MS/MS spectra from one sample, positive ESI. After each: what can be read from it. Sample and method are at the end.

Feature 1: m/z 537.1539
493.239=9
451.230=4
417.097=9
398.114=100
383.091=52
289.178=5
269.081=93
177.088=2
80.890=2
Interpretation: Possibly a dimer of the ion at 269.081. Ranked ion formulas (unconfirmed): C32H25O8+ (score 0.59, explains 75%). The first would be C32H24O8 as [M+H]+. Under C32H25O8+: fragment formulas: 417.097 C24H17O7+, 383.091 C24H15O5+, 269.081 C16H13O4+. Observed at 11.3 min.

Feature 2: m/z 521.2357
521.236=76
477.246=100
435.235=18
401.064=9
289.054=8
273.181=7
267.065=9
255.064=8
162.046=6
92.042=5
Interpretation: Ion C25H38NaO10+, likely [M+Na]+ of C25H38O10; structure open. Observed at 11.3 min.

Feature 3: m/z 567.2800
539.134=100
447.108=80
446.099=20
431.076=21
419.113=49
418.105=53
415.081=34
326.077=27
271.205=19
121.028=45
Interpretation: Ion formula C29H43O11+; adduct and structure open. This scan alone may not settle the call. Much of the strong signal is not assigned to this ion. Observed at 11.4 min.

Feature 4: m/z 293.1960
151.112=3
121.028=32 <C7H5O2+ (loss of C7H24O4)>
101.059=100 <C5H9O2+ (loss of C9H20O4)>
94.041=3
83.008=4
Interpretation: Ion C14H29O6+, likely [M+H]+ of C14H28O6; structure open. Observed at 11.4 min.

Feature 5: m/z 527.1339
407.114=6
401.101=5 <C24H17O6+ (loss of C6H6O3)>
381.148=3
281.081=45 <C17H13O4+>
255.065=56 <C15H11O4+>
243.968=2
142.086=2
121.028=100 <C7H5O2+>
Interpretation: Tentative composition C30H23O9+. Observed at 11.5 min.

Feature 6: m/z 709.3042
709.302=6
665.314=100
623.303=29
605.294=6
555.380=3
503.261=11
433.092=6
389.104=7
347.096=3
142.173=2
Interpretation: Mass differences fit CO2 to 665.314, C3H2O3 to 623.303. Observed at 11.5 min.

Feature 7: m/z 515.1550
219.173=2
186.194=2
177.055=100 <C10H9O3+>
145.028=13 <C9H5O2+>
127.039=2
121.028=3
117.034=3
109.028=2
Interpretation: Tentative composition C26H27O11+. Class: Cinnamic acids and derivatives. Observed at 11.6 min.

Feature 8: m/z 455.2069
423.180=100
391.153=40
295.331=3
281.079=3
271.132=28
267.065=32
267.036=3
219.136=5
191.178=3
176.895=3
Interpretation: Mass differences fit CH4O to 423.180. Ranked ion formulas (unconfirmed): C26H31O7+ (score 0.89, explains 63%). The first would be C26H30O7 as [M+H]+. Under C26H31O7+: fragment formulas: 423.180 C25H27O6+, 391.153 C24H23O5+, 271.132 C17H19O3+, 267.065 C16H11O4+, 219.136 C14H19O2+. Observed at 11.6 min.

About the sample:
Sample origin: Sorghum bicolor
MS platform: Orbitrap Fusion
Strain: accession PI56
Material: root
Method: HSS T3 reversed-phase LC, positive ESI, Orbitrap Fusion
Project: Sorghum Root Metabolomics
